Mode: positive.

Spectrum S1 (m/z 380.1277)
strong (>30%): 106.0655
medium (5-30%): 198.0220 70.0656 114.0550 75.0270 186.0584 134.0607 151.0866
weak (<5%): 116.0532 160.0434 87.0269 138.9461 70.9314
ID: Best ion formula, uncertain: C17H22N3O5S+. Class: Carboxylic acids and derivatives. This ion alone may not settle the call. RT = 175 s.
Fragment ions: m/z 198.0220 C8H8NO3S+ (loss of C9H14N2O2); m/z 186.0584 C8H12NO2S+ (loss of C9H10N2O3); m/z 160.0434 C6H10NO2S+; m/z 151.0866 C8H11N2O+; m/z 134.0607 C8H8NO+; m/z 116.0532 C5H10NS+; m/z 114.0550 C5H8NO2+; m/z 106.0655 C7H8N+; m/z 87.0269 C4H7S+; m/z 75.0270 C3H7S+; m/z 70.0656 C4H8N+

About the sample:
Instrument: Q Exactive HF
Preparation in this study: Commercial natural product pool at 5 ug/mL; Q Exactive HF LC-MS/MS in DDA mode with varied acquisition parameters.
Dose: 5 ug/mL
Method: DDA, MS2 resolution 15K
Material: commercial natural products pool
Dataset: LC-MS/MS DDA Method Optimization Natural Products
